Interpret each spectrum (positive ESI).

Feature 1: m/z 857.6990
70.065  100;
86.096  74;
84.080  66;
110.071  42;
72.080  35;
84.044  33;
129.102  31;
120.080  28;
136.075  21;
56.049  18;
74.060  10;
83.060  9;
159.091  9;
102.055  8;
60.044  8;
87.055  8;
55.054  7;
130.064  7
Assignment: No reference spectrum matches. No formula scored well. By mass alone: 159.091 C10H11N2+, 130.064 C9H8N+, 120.080 C8H10N+, 102.055 C4H8NO2+, 87.055 C3H7N2O+, 86.096 C5H12N+, 84.080 C5H10N+, 84.044 C4H6NO+, 83.060 C4H7N2+, 74.060 C3H8NO+, 72.080 C4H10N+, 70.065 C4H8N+, 60.044 C2H6NO+, 56.049 C3H6N+, 55.054 C4H7+. Possible markers: 120.080 (phenylalanine immonium), 86.096 (leucine or isoleucine immonium), 84.080 (lysine or pipecolate immonium). RT = 5.1 min

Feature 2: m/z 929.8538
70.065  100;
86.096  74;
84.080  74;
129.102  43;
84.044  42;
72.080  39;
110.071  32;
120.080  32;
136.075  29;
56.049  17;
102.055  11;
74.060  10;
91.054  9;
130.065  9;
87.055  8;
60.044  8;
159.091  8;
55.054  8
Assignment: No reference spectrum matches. No formula scored well. By mass alone: 159.091 C10H11N2+, 130.065 C9H8N+, 120.080 C8H10N+, 102.055 C4H8NO2+, 91.054 C7H7+, 87.055 C3H7N2O+, 86.096 C5H12N+, 84.080 C5H10N+, 84.044 C4H6NO+, 74.060 C3H8NO+, 72.080 C4H10N+, 70.065 C4H8N+, 60.044 C2H6NO+, 56.049 C3H6N+, 55.054 C4H7+. Possible markers: 120.080 (phenylalanine immonium), 86.096 (leucine or isoleucine immonium), 84.080 (lysine or pipecolate immonium). RT = 5.1 min

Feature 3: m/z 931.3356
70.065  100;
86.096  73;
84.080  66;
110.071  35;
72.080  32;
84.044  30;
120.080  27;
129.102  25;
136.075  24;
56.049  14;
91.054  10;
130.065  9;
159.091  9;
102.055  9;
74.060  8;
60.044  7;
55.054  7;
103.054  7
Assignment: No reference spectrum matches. No formula scored well. By mass alone: 159.091 C10H11N2+, 136.075 C8H10NO+, 130.065 C9H8N+, 120.080 C8H10N+, 103.054 C8H7+, 102.055 C4H8NO2+, 91.054 C7H7+, 86.096 C5H12N+, 84.080 C5H10N+, 84.044 C4H6NO+, 74.060 C3H8NO+, 72.080 C4H10N+, 70.065 C4H8N+, 60.044 C2H6NO+, 56.049 C3H6N+, 55.054 C4H7+. Possible markers: 136.075 (tyrosine immonium), 120.080 (phenylalanine immonium), 86.096 (leucine or isoleucine immonium). RT = 5.1 min

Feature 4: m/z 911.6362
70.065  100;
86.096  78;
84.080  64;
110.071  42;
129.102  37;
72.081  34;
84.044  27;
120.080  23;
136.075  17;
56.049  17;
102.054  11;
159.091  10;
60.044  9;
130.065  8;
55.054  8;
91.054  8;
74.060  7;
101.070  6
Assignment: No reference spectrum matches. No formula scored well. By mass alone: 159.091 C10H11N2+, 130.065 C9H8N+, 120.080 C8H10N+, 102.054 C4H8NO2+, 101.070 C4H9N2O+, 91.054 C7H7+, 86.096 C5H12N+, 84.080 C5H10N+, 84.044 C4H6NO+, 74.060 C3H8NO+, 72.081 C4H10N+, 70.065 C4H8N+, 60.044 C2H6NO+, 56.049 C3H6N+, 55.054 C4H7+. Possible markers: 120.080 (phenylalanine immonium), 86.096 (leucine or isoleucine immonium), 84.080 (lysine or pipecolate immonium). RT = 5.1 min

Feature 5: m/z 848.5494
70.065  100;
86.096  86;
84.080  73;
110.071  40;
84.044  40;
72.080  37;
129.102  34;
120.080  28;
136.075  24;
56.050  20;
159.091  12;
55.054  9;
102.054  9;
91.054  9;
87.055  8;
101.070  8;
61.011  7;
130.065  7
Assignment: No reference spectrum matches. No formula scored well. By mass alone: 159.091 C10H11N2+, 136.075 C8H10NO+, 130.065 C9H8N+, 120.080 C8H10N+, 102.054 C4H8NO2+, 101.070 C4H9N2O+, 91.054 C7H7+, 87.055 C3H7N2O+, 86.096 C5H12N+, 84.080 C5H10N+, 84.044 C4H6NO+, 72.080 C4H10N+, 70.065 C4H8N+, 56.050 C3H6N+, 55.054 C4H7+. Possible markers: 136.075 (tyrosine immonium), 120.080 (phenylalanine immonium), 86.096 (leucine or isoleucine immonium). RT = 5.1 min

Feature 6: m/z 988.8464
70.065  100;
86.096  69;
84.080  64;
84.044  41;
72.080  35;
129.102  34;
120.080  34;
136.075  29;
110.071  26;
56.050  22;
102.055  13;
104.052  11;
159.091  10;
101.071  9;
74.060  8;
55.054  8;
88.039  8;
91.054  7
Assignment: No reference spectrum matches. No formula scored well. By mass alone: 159.091 C10H11N2+, 136.075 C8H10NO+, 120.080 C8H10N+, 102.055 C4H8NO2+, 101.071 C4H9N2O+, 91.054 C7H7+, 88.039 C3H6NO2+, 86.096 C5H12N+, 84.080 C5H10N+, 84.044 C4H6NO+, 74.060 C3H8NO+, 72.080 C4H10N+, 70.065 C4H8N+, 56.050 C3H6N+, 55.054 C4H7+. Possible markers: 136.075 (tyrosine immonium), 120.080 (phenylalanine immonium), 86.096 (leucine or isoleucine immonium). RT = 5.1 min

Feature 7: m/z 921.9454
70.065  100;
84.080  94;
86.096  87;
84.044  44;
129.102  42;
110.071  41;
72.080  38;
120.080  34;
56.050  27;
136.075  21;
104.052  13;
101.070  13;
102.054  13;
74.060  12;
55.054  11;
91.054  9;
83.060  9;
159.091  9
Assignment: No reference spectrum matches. No formula scored well. By mass alone: 159.091 C10H11N2+, 136.075 C8H10NO+, 120.080 C8H10N+, 102.054 C4H8NO2+, 101.070 C4H9N2O+, 91.054 C7H7+, 86.096 C5H12N+, 84.080 C5H10N+, 84.044 C4H6NO+, 83.060 C4H7N2+, 74.060 C3H8NO+, 72.080 C4H10N+, 70.065 C4H8N+, 56.050 C3H6N+, 55.054 C4H7+. Possible markers: 136.075 (tyrosine immonium), 120.080 (phenylalanine immonium), 86.096 (leucine or isoleucine immonium). RT = 5.1 min

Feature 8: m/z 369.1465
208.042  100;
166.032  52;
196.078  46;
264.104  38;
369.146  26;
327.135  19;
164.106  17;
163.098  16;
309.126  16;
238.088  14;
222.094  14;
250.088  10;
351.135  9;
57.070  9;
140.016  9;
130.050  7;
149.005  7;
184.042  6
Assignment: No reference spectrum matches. Candidate ion formulas, none certain: C17H25N2O5S+, score 0.53. If right, neutral C17H24N2O5S, [M+H]+. Under C17H25N2O5S+: main product ions: 351.135 C17H23N2O4S+, 327.135 C15H23N2O4S+, 309.126 C15H21N2O3S+, 264.104 C14H18NO2S+, 250.088 C13H16NO2S+, 238.088 C12H16NO2S+, 222.094 C12H16NOS+, 208.042 C10H10NO2S+, 196.078 C10H14NOS+, 184.042 C8H10NO2S+, 166.032 C8H8NOS+, 164.106 C10H14NO+, 149.005 C8H5OS+, 140.016 C6H6NOS+, 130.050 C5H8NO3+, 57.070 C4H9+. Precursor loses C2H2O to 327.135, C2H4O2 to 309.126. RT = 5.2 min

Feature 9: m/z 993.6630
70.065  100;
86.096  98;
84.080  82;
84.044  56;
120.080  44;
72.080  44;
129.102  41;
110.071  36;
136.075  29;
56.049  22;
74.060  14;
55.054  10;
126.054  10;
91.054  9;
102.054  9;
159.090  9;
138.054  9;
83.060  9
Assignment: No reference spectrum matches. No formula scored well. By mass alone: 159.090 C10H11N2+, 136.075 C8H10NO+, 120.080 C8H10N+, 102.054 C4H8NO2+, 91.054 C7H7+, 86.096 C5H12N+, 84.080 C5H10N+, 84.044 C4H6NO+, 83.060 C4H7N2+, 74.060 C3H8NO+, 72.080 C4H10N+, 70.065 C4H8N+, 56.049 C3H6N+, 55.054 C4H7+. Possible markers: 136.075 (tyrosine immonium), 120.080 (phenylalanine immonium), 86.096 (leucine or isoleucine immonium). RT = 5.2 min

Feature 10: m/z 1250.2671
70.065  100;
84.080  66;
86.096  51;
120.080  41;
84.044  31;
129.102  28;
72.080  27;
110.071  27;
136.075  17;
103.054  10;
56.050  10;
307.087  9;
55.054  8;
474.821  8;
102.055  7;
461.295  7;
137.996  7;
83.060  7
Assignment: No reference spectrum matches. No formula scored well. By mass alone: 136.075 C8H10NO+, 120.080 C8H10N+, 103.054 C8H7+, 102.055 C4H8NO2+, 86.096 C5H12N+, 84.080 C5H10N+, 84.044 C4H6NO+, 83.060 C4H7N2+, 72.080 C4H10N+, 70.065 C4H8N+, 56.050 C3H6N+, 55.054 C4H7+. Possible markers: 136.075 (tyrosine immonium), 120.080 (phenylalanine immonium), 86.096 (leucine or isoleucine immonium). RT = 5.2 min

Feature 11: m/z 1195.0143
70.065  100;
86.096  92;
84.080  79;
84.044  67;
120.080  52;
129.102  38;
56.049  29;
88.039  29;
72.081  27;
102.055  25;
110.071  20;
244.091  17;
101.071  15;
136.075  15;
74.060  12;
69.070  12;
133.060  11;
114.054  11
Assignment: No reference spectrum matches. No formula scored well. By mass alone: 120.080 C8H10N+, 114.054 C5H8NO2+, 102.055 C4H8NO2+, 101.071 C4H9N2O+, 88.039 C3H6NO2+, 86.096 C5H12N+, 84.080 C5H10N+, 84.044 C4H6NO+, 74.060 C3H8NO+, 72.081 C4H10N+, 70.065 C4H8N+, 69.070 C5H9+, 56.049 C3H6N+. Possible markers: 120.080 (phenylalanine immonium), 86.096 (leucine or isoleucine immonium), 84.080 (lysine or pipecolate immonium). RT = 5.2 min

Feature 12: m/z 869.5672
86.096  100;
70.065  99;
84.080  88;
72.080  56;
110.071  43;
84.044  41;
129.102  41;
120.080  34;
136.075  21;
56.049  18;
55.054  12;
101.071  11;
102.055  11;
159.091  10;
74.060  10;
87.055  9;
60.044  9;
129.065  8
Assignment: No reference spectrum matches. No formula scored well. By mass alone: 159.091 C10H11N2+, 120.080 C8H10N+, 102.055 C4H8NO2+, 101.071 C4H9N2O+, 87.055 C3H7N2O+, 86.096 C5H12N+, 84.080 C5H10N+, 84.044 C4H6NO+, 74.060 C3H8NO+, 72.080 C4H10N+, 70.065 C4H8N+, 60.044 C2H6NO+, 56.049 C3H6N+, 55.054 C4H7+. Possible markers: 120.080 (phenylalanine immonium), 86.096 (leucine or isoleucine immonium), 84.080 (lysine or pipecolate immonium). RT = 5.2 min

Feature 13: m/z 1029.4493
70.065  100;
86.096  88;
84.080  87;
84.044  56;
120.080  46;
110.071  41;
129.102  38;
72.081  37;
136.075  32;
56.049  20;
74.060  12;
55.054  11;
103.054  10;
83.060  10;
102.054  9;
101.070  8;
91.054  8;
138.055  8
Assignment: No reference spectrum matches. No formula scored well. By mass alone: 138.055 C7H8NO2+, 136.075 C8H10NO+, 120.080 C8H10N+, 103.054 C8H7+, 102.054 C4H8NO2+, 101.070 C4H9N2O+, 91.054 C7H7+, 86.096 C5H12N+, 84.080 C5H10N+, 84.044 C4H6NO+, 83.060 C4H7N2+, 74.060 C3H8NO+, 72.081 C4H10N+, 70.065 C4H8N+, 56.049 C3H6N+, 55.054 C4H7+. Possible markers: 136.075 (tyrosine immonium), 120.080 (phenylalanine immonium), 86.096 (leucine or isoleucine immonium). RT = 5.2 min

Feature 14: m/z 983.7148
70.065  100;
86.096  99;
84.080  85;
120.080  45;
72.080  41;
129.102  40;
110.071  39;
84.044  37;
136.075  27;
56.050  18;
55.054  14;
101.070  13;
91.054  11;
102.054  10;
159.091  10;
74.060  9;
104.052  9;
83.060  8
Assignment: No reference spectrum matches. No formula scored well. By mass alone: 159.091 C10H11N2+, 120.080 C8H10N+, 102.054 C4H8NO2+, 101.070 C4H9N2O+, 91.054 C7H7+, 86.096 C5H12N+, 84.080 C5H10N+, 84.044 C4H6NO+, 83.060 C4H7N2+, 74.060 C3H8NO+, 72.080 C4H10N+, 70.065 C4H8N+, 56.050 C3H6N+, 55.054 C4H7+. Possible markers: 120.080 (phenylalanine immonium), 86.096 (leucine or isoleucine immonium), 84.080 (lysine or pipecolate immonium). RT = 5.2 min

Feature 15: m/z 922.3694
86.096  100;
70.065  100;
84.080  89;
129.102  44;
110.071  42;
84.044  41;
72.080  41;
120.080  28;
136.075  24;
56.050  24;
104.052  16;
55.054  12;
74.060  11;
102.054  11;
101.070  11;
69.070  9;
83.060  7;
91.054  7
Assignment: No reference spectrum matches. No formula scored well. By mass alone: 120.080 C8H10N+, 102.054 C4H8NO2+, 101.070 C4H9N2O+, 91.054 C7H7+, 86.096 C5H12N+, 84.080 C5H10N+, 84.044 C4H6NO+, 83.060 C4H7N2+, 74.060 C3H8NO+, 72.080 C4H10N+, 70.065 C4H8N+, 69.070 C5H9+, 56.050 C3H6N+, 55.054 C4H7+. Possible markers: 120.080 (phenylalanine immonium), 86.096 (leucine or isoleucine immonium), 84.080 (lysine or pipecolate immonium). RT = 5.2 min

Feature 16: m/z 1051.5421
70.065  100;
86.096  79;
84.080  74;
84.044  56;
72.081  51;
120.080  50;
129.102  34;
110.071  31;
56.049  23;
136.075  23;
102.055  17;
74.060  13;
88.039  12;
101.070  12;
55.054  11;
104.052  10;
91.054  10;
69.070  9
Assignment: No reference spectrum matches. No formula scored well. By mass alone: 129.102 C6H13N2O+, 120.080 C8H10N+, 102.055 C4H8NO2+, 101.070 C4H9N2O+, 91.054 C7H7+, 88.039 C3H6NO2+, 86.096 C5H12N+, 84.080 C5H10N+, 84.044 C4H6NO+, 74.060 C3H8NO+, 72.081 C4H10N+, 70.065 C4H8N+, 69.070 C5H9+, 56.049 C3H6N+, 55.054 C4H7+. Possible markers: 120.080 (phenylalanine immonium), 86.096 (leucine or isoleucine immonium), 84.080 (lysine or pipecolate immonium). RT = 5.3 min

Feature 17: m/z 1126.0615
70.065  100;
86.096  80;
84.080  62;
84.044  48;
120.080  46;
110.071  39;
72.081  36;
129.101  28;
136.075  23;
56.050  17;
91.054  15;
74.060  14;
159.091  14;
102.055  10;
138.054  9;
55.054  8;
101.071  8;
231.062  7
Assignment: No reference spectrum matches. No formula scored well. By mass alone: 120.080 C8H10N+, 102.055 C4H8NO2+, 101.071 C4H9N2O+, 91.054 C7H7+, 86.096 C5H12N+, 84.080 C5H10N+, 84.044 C4H6NO+, 74.060 C3H8NO+, 72.081 C4H10N+, 70.065 C4H8N+, 56.050 C3H6N+, 55.054 C4H7+. Possible markers: 120.080 (phenylalanine immonium), 86.096 (leucine or isoleucine immonium), 84.080 (lysine or pipecolate immonium). RT = 5.3 min

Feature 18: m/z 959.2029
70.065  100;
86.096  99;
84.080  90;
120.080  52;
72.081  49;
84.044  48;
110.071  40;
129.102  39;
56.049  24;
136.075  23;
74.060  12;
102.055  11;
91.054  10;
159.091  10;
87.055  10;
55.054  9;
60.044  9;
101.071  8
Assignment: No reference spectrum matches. No formula scored well. By mass alone: 159.091 C10H11N2+, 136.075 C8H10NO+, 120.080 C8H10N+, 102.055 C4H8NO2+, 101.071 C4H9N2O+, 91.054 C7H7+, 87.055 C3H7N2O+, 86.096 C5H12N+, 84.080 C5H10N+, 84.044 C4H6NO+, 74.060 C3H8NO+, 72.081 C4H10N+, 70.065 C4H8N+, 60.044 C2H6NO+, 56.049 C3H6N+, 55.054 C4H7+. Possible markers: 136.075 (tyrosine immonium), 120.080 (phenylalanine immonium), 86.096 (leucine or isoleucine immonium). RT = 5.3 min

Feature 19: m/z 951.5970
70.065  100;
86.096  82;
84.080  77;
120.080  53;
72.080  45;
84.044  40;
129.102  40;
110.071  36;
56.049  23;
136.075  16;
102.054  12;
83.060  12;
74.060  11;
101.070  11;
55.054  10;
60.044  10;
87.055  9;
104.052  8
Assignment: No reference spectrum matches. No formula scored well. By mass alone: 120.080 C8H10N+, 102.054 C4H8NO2+, 101.070 C4H9N2O+, 87.055 C3H7N2O+, 86.096 C5H12N+, 84.080 C5H10N+, 84.044 C4H6NO+, 83.060 C4H7N2+, 74.060 C3H8NO+, 72.080 C4H10N+, 70.065 C4H8N+, 60.044 C2H6NO+, 56.049 C3H6N+, 55.054 C4H7+. Possible markers: 120.080 (phenylalanine immonium), 86.096 (leucine or isoleucine immonium), 84.080 (lysine or pipecolate immonium). RT = 5.3 min

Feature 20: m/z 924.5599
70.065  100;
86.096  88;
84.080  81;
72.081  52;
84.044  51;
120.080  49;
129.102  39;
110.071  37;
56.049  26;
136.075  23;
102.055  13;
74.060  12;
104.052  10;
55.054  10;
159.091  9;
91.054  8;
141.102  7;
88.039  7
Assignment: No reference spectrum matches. No formula scored well. By mass alone: 120.080 C8H10N+, 102.055 C4H8NO2+, 91.054 C7H7+, 88.039 C3H6NO2+, 86.096 C5H12N+, 84.080 C5H10N+, 84.044 C4H6NO+, 74.060 C3H8NO+, 72.081 C4H10N+, 70.065 C4H8N+, 56.049 C3H6N+, 55.054 C4H7+. Possible markers: 120.080 (phenylalanine immonium), 86.096 (leucine or isoleucine immonium), 84.080 (lysine or pipecolate immonium). RT = 5.3 min

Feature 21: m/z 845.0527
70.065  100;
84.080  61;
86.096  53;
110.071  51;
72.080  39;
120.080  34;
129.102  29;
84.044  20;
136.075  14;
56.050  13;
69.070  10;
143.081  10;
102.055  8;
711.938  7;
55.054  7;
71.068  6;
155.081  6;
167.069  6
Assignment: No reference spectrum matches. No formula scored well. By mass alone: 143.081 C6H11N2O2+, 120.080 C8H10N+, 102.055 C4H8NO2+, 86.096 C5H12N+, 84.080 C5H10N+, 84.044 C4H6NO+, 72.080 C4H10N+, 70.065 C4H8N+, 69.070 C5H9+, 56.050 C3H6N+, 55.054 C4H7+. Possible markers: 120.080 (phenylalanine immonium), 86.096 (leucine or isoleucine immonium), 84.080 (lysine or pipecolate immonium). RT = 5.4 min

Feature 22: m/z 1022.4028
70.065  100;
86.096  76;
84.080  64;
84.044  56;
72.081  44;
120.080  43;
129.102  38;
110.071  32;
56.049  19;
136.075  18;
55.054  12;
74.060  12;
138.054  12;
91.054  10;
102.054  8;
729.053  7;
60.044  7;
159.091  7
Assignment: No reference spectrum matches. No formula scored well. By mass alone: 159.091 C10H11N2+, 120.080 C8H10N+, 102.054 C4H8NO2+, 91.054 C7H7+, 86.096 C5H12N+, 84.080 C5H10N+, 84.044 C4H6NO+, 74.060 C3H8NO+, 72.081 C4H10N+, 70.065 C4H8N+, 60.044 C2H6NO+, 56.049 C3H6N+, 55.054 C4H7+. Possible markers: 120.080 (phenylalanine immonium), 86.096 (leucine or isoleucine immonium), 84.080 (lysine or pipecolate immonium). RT = 5.4 min

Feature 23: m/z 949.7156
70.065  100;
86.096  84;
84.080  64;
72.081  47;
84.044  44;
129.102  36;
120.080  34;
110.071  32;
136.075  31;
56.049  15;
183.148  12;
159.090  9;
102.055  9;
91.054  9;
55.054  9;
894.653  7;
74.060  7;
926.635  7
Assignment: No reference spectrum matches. No formula scored well. By mass alone: 159.090 C10H11N2+, 120.080 C8H10N+, 102.055 C4H8NO2+, 91.054 C7H7+, 86.096 C5H12N+, 84.080 C5H10N+, 84.044 C4H6NO+, 74.060 C3H8NO+, 72.081 C4H10N+, 70.065 C4H8N+, 56.049 C3H6N+, 55.054 C4H7+. Possible markers: 120.080 (phenylalanine immonium), 86.096 (leucine or isoleucine immonium), 84.080 (lysine or pipecolate immonium). RT = 5.4 min

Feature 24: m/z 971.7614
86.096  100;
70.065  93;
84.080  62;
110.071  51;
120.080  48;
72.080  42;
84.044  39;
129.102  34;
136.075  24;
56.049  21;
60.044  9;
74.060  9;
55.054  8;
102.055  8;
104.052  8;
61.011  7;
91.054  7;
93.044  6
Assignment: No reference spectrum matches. No formula scored well. By mass alone: 120.080 C8H10N+, 102.055 C4H8NO2+, 93.044 C5H5N2+, 91.054 C7H7+, 86.096 C5H12N+, 84.080 C5H10N+, 84.044 C4H6NO+, 74.060 C3H8NO+, 72.080 C4H10N+, 70.065 C4H8N+, 60.044 C2H6NO+, 56.049 C3H6N+, 55.054 C4H7+. Possible markers: 120.080 (phenylalanine immonium), 86.096 (leucine or isoleucine immonium), 84.080 (lysine or pipecolate immonium). RT = 5.4 min

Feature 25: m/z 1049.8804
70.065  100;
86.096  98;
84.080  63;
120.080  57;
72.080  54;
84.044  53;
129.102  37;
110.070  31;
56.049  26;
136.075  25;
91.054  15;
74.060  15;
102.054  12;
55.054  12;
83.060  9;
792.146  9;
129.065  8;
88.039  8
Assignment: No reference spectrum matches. No formula scored well. By mass alone: 129.102 C6H13N2O+, 120.080 C8H10N+, 110.070 C5H8N3+, 102.054 C4H8NO2+, 91.054 C7H7+, 88.039 C3H6NO2+, 86.096 C5H12N+, 84.080 C5H10N+, 84.044 C4H6NO+, 83.060 C4H7N2+, 74.060 C3H8NO+, 72.080 C4H10N+, 70.065 C4H8N+, 56.049 C3H6N+, 55.054 C4H7+. Possible markers: 120.080 (phenylalanine immonium), 110.070 (histidine immonium), 91.054 (benzyl or tropylium). RT = 5.5 min

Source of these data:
Organism or sample type: Mus musculus
Instrument: Q Exactive
Data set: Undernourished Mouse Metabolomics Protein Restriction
